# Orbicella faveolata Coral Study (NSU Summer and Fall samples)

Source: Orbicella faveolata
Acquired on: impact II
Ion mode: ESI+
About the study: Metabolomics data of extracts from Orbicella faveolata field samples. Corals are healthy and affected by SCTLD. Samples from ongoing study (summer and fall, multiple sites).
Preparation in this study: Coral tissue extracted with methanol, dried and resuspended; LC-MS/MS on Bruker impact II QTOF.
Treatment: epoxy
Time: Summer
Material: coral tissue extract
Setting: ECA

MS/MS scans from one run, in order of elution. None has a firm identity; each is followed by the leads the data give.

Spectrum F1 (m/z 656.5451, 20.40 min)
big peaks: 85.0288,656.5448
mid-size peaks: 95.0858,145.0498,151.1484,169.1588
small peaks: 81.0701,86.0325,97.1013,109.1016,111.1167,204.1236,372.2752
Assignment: Candidate ion formulas, none certain: C36H75NNaO7+ 0.09. Small ions: 151.1484 C11H19+, 109.1016 C8H13+, 95.0858 C7H11+, 85.0288 C4H5O2+, 81.0701 C6H9+.

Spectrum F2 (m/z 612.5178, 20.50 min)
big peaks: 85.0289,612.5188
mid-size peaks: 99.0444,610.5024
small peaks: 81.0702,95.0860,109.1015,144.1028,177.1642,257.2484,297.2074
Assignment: Small ions: 144.1028 C7H14NO2+, 95.0860 C7H11+, 85.0289 C4H5O2+, 81.0702 C6H9+.

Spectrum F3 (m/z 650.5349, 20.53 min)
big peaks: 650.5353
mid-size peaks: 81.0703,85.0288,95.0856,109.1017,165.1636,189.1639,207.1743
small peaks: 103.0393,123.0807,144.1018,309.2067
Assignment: Candidate ion formulas, none certain: C39H72NO6+ 0.73. Under C39H72NO6+: main product ions: 309.2067 C18H29O4+, 207.1743 C14H23O+, 189.1639 C14H21+, 165.1636 C12H21+, 123.0807 C8H11O+, 109.1017 C8H13+, 103.0393 C4H7O3+, 95.0856 C7H11+, 85.0288 C4H5O2+, 81.0703 C6H9+.

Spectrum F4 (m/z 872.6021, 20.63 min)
big peaks: 104.1073 [C5H14NO+],872.6020 [precursor]
mid-size peaks: 132.1021 [C6H14NO2+]
small peaks: 86.0969 [C5H12N+],105.1105,178.1075 [C7H16NO4+],544.3630 [C32H50NO6+]
Assignment: Best ion formula, uncertain: C54H82NO8+.

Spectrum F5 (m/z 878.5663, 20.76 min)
big peaks: 184.0735 [C5H15NO4P+]
mid-size peaks: 104.1075 [C5H14NO+],875.6149,878.5651 [precursor]
small peaks: 132.1022 [C6H14NO2+]
Assignment: Likely the lipid PC 44:12 (C52H80NO8P, [M+H]+).

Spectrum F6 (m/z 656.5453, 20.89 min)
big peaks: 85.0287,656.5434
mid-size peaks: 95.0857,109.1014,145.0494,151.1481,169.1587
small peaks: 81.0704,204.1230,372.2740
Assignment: Small ions: 151.1481 C11H19+, 109.1014 C8H13+, 95.0857 C7H11+, 85.0287 C4H5O2+, 81.0704 C6H9+.

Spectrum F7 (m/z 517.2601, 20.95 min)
big peaks: 517.2593 [precursor]
mid-size peaks: 488.2210 [C31H28N4O2+•]
small peaks: 446.2472,461.2698 [C31H33N4+],462.2732,473.1972 [C30H25N4O2+],489.2249,490.2682,499.2495 [C33H31N4O+],502.2366 [C32H30N4O2+•]
Assignment: Best ion formula, uncertain: C33H33N4O2+.
Structure candidates for C33H32N4O2 [M+H]+, most likely first: C=Cc1c(C)c2cc3nc4c5c6[nH]c(cc7nc(cc1[nH]2)C(C)=C7CC)c(C)c6C(=O)C5=C(O)CCC4C3C 0.44 | none of these 0.56

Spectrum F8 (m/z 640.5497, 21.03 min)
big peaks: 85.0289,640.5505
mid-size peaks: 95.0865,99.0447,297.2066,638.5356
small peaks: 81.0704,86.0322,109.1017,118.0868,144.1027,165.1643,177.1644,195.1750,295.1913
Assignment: Candidate ion formulas, none certain: C38H74NO6+ 0.70. Under C38H74NO6+: assigned ions: 297.2066 C17H29O4+, 295.1913 C17H27O4+, 195.1750 C13H23O+, 177.1644 C13H21+, 165.1643 C12H21+, 109.1017 C8H13+, 99.0447 C5H7O2+, 95.0865 C7H11+, 85.0289 C4H5O2+, 81.0704 C6H9+.

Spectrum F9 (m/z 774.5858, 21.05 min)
big peaks: 104.1074 [C5H14NO+],774.5859 [precursor]
mid-size peaks: 132.1022 [C6H14NO2+],772.5715
small peaks: 86.0971,178.1079 [C7H16NO4+]
Assignment: Best ion formula, uncertain: C46H80NO8+.

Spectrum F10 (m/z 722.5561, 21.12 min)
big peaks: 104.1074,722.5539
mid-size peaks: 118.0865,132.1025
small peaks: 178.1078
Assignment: Candidate ion formulas, none certain: C42H76NO8+ 0.72. Top candidate: [M+H]+ of C42H75NO8. Under C42H76NO8+: assigned ions: 178.1078 C7H16NO4+, 132.1025 C6H14NO2+, 118.0865 C5H12NO2+, 104.1074 C5H14NO+.

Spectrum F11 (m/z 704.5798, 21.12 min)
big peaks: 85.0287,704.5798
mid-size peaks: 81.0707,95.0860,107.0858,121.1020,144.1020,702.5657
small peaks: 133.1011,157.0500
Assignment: Candidate ion formulas, none certain: C43H78NO6+ 0.13. Small ions: 133.1011 C10H13+, 121.1020 C9H13+, 107.0858 C8H11+, 95.0860 C7H11+, 85.0287 C4H5O2+, 81.0707 C6H9+.

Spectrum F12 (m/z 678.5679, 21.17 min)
big peaks: 85.0291 [C4H5O2+],678.5656 [precursor]
mid-size peaks: 95.0860 [C7H11+],109.1013 [C8H13+],144.1030 [C7H14NO2+],165.1644 [C12H21+],207.1749 [C14H23O+],676.5511
small peaks: 69.0704 [C5H9+],81.0706 [C6H9+],121.1014 [C9H13+],123.1174 [C9H15+],149.1335 [C11H17+],309.2068 [C18H29O4+]
Assignment: Likely formula C41H76NO6 ([M]+, ion C41H76NO6+). This scan alone may not settle the call.

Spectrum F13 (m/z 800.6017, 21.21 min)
big peaks: 104.1072 [C5H14NO+],800.6021 [precursor]
mid-size peaks: 132.1020 [C6H14NO2+]
small peaks: 86.0968 [C5H12N+],105.1104,133.1052,178.1074 [C7H16NO4+],472.3627 [C26H50NO6+],544.3629,798.5869
Assignment: Best ion formula, uncertain: C48H82NO8+.

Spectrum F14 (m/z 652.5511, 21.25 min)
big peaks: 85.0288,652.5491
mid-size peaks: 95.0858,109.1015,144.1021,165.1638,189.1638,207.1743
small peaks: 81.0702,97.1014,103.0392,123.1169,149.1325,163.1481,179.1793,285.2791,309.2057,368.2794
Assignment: Candidate ion formulas, none certain: C39H74NO6+ 0.81. Under C39H74NO6+: fragments: 368.2794 C21H38NO4+, 309.2057 C18H29O4+, 285.2791 C18H37O2+, 207.1743 C14H23O+, 189.1638 C14H21+, 179.1793 C13H23+, 165.1638 C12H21+, 163.1481 C12H19+, 149.1325 C11H17+, 123.1169 C9H15+, 109.1015 C8H13+, 103.0392 C4H7O3+, 97.1014 C7H13+, 95.0858 C7H11+, 85.0288 C4H5O2+, 81.0702 C6H9+.

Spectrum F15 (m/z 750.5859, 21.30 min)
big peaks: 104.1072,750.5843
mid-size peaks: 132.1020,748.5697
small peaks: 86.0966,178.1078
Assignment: Candidate ion formulas, none certain: C42H81NNaO8+ 0.20. Small ions: 104.1072 C5H14NO+.

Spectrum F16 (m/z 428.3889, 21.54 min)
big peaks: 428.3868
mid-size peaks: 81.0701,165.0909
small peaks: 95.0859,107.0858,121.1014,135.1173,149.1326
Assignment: Small ions: 149.1326 C11H17+, 135.1173 C10H15+, 121.1014 C9H13+, 107.0858 C8H11+, 95.0859 C7H11+, 81.0701 C6H9+.

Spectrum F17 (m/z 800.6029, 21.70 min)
big peaks: 800.6060 [precursor]
mid-size peaks: 104.1077 [C5H14NO+],132.1025 [C6H14NO2+]
small peaks: 86.0972 [C5H12N+],105.1109,178.1080 [C7H16NO4+],472.3646 [C26H50NO6+],544.3647 [C32H50NO6+]
Assignment: Best ion formula, uncertain: C48H82NO8+.

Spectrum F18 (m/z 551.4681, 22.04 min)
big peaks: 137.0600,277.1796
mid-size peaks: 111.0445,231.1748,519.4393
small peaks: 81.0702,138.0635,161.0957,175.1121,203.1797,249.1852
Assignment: Candidate ion formulas, none certain: C34H63O5+ 0.88. Under C34H63O5+: main product ions: 277.1796 C17H25O3+, 249.1852 C16H25O2+, 231.1748 C16H23O+, 203.1797 C15H23+, 137.0600 C8H9O2+, 111.0445 C6H7O2+, 81.0702 C6H9+.

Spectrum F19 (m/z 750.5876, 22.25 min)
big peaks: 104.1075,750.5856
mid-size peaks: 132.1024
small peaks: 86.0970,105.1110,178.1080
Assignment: Candidate ion formulas, none certain: C44H80NO8+ 0.75. Top candidate: [M+H]+ of C44H79NO8. Under C44H80NO8+: assigned ions: 178.1080 C7H16NO4+, 132.1024 C6H14NO2+, 104.1075 C5H14NO+.

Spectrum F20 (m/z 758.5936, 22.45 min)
big peaks: 758.5913 [precursor]
mid-size peaks: 236.1503 [C10H22NO5+],520.3617
small peaks: 147.0666 [C6H11O4+]
Assignment: Best ion formula, uncertain: C46H80NO7+.

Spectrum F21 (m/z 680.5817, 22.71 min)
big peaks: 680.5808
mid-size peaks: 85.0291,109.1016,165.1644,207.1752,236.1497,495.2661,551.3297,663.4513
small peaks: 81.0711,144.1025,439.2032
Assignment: Small ions: 165.1644 C12H21+, 109.1016 C8H13+, 85.0291 C4H5O2+, 81.0711 C6H9+.

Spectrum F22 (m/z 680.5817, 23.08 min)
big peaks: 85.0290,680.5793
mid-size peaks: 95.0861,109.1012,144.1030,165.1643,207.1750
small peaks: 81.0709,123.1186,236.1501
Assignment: Candidate ion formulas, none certain: C41H78NO6+ 0.78. Under C41H78NO6+: peaks explained: 236.1501 C10H22NO5+, 207.1750 C14H23O+, 165.1643 C12H21+, 109.1012 C8H13+, 95.0861 C7H11+, 85.0290 C4H5O2+, 81.0709 C6H9+.

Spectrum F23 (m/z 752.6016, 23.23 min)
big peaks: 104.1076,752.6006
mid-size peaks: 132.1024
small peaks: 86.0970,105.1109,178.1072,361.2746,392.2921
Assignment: Candidate ion formulas, none certain: C44H82NO8+ 0.53. Top candidate: [M+H]+ of C44H81NO8. Under C44H82NO8+: fragments: 361.2746 C23H37O3+, 178.1072 C7H16NO4+, 132.1024 C6H14NO2+, 104.1076 C5H14NO+.

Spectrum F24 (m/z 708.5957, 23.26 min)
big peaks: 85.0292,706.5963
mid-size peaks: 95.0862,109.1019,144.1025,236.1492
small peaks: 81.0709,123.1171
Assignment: Small ions: 123.1171 C9H15+, 109.1019 C8H13+, 95.0862 C7H11+, 85.0292 C4H5O2+, 81.0709 C6H9+.

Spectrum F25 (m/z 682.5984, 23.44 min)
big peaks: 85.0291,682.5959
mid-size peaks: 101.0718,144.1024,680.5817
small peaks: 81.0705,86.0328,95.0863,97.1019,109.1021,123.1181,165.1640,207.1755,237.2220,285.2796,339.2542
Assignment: Candidate ion formulas, none certain: C41H80NO6+ 0.85. Under C41H80NO6+: assigned ions: 339.2542 C20H35O4+, 207.1755 C14H23O+, 165.1640 C12H21+, 109.1021 C8H13+, 95.0863 C7H11+, 85.0291 C4H5O2+.
